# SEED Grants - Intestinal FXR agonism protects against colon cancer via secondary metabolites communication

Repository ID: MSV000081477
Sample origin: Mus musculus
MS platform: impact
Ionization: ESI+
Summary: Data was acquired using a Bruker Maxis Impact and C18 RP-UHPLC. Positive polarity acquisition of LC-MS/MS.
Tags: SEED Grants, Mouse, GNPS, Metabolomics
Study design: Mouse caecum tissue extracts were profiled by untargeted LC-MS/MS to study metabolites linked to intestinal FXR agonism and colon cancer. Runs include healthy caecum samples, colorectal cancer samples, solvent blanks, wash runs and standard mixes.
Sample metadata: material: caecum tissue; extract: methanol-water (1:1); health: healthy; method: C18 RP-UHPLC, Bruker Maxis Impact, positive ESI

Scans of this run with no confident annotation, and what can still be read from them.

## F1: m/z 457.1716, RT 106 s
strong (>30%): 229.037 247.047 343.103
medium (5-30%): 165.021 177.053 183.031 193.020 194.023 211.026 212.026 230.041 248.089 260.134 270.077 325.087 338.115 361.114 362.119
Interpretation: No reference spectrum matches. No confident formula.

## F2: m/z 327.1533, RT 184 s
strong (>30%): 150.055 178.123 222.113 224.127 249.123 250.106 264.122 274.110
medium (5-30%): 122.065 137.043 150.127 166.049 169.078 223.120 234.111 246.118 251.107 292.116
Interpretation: Ion C15H23N2O6+, likely [M+H]+ of C15H22N2O6; structure open.
Peak assignments: 137.043 C4H9O5+ | 150.055 C8H8NO2+ | 150.127 C10H16N+ | 166.049 C8H8NO3+ | 178.123 C11H16NO+ | 223.120 C12H17NO3+• | 224.127 C12H18NO3+ | 249.123 C13H17N2O3+ (C2H6O3 lost) | 250.106 C13H16NO4+ (C2H7NO2 lost) | 264.122 C14H18NO4+ (CH5NO2 lost) | 292.116 C15H18NO5+ (H2O + NH3 lost)

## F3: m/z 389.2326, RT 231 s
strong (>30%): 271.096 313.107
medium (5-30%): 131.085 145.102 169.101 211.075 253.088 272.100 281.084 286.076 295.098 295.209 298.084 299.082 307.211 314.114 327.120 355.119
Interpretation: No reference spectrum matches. No confident formula. Fragments with one fitting formula: 169.101 C13H13+, 131.085 C10H11+.

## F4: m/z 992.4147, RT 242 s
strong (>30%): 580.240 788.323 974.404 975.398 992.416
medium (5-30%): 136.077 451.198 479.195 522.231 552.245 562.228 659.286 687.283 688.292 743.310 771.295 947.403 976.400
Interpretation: [M+H]+ of C50H57N9O13; probably Legumenin, CC(C)C1NC(=O)C2NC(=O)C(Cc3ccc(O)cc3)NC(=O)C3CCCN3C(=O)C3CC(Oc4ccc(cc4)CC(NC1=O)C(=O)NC(C(C)O)C(=O)NC(C(=O)O)Cc1cn2c2ccccc12)C(=O)N3 or a near isomer. Likely class: Carboxylic acids and derivatives.
Peak assignments: 974.404 C50H56N9O12+ (H2O lost) | 992.416 C50H58N9O13+ (precursor)
Ranked candidates for C50H57N9O13 [M+H]+: Legumenin, CC(C)C1NC(=O)C2NC(=O)C(Cc3ccc(O)cc3)NC(=O)C3CCCN3C(=O)C3CC(Oc4ccc(cc4)CC(NC1=O)C(=O)NC(C(C)O)C(=O)NC(C(=O)O)Cc1cn2c2ccccc12)C(=O)N3 (82%) | other (18%)

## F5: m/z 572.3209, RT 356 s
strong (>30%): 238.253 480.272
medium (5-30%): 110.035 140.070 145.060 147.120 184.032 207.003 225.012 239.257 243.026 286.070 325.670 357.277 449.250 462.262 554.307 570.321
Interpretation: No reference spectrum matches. No confident formula. Fragments with one fitting formula: 145.060 C5H9N2O3+, 140.070 C7H10NO2+.

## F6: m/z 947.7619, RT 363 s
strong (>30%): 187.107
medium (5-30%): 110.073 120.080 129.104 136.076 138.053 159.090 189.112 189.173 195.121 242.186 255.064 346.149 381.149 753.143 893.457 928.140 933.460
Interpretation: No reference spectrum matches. No confident formula. Fragments with one fitting formula: 136.076 C8H10NO+, 120.080 C8H10N+.
